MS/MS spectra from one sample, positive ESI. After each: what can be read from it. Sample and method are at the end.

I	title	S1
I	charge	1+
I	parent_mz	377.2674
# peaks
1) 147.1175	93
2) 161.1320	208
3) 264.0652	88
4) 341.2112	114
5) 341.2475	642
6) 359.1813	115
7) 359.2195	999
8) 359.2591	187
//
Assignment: Precursor loses 2 H2O to 341.2475. Fragments with one fitting formula: 161.1320 C12H17+. No formula scored well. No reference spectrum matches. Retention 13.5 min.

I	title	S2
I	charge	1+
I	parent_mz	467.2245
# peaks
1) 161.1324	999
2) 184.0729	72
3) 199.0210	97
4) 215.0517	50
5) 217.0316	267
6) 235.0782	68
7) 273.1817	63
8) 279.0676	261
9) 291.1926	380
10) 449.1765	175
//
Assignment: Precursor loses C6H8O6 to 291.1926. Fragments with one fitting formula: 161.1324 C12H17+. Tentative formulas, best first: C22H36NaO9+ (75% of fragment height). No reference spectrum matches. Retention 13.5 min.

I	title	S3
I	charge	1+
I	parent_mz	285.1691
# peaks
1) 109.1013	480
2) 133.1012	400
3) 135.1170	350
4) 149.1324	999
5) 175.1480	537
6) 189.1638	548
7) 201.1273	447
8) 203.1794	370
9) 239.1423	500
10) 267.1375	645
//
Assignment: Fragments with one fitting formula: 149.1324 C11H17+, 135.1170 C10H15+, 133.1012 C10H13+, 109.1013 C8H13+. No formula scored well. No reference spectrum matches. Retention 13.5 min.

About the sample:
Species: Homo sapiens
Treatment: smokers
Method: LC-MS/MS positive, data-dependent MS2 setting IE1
Material: urine
Dataset: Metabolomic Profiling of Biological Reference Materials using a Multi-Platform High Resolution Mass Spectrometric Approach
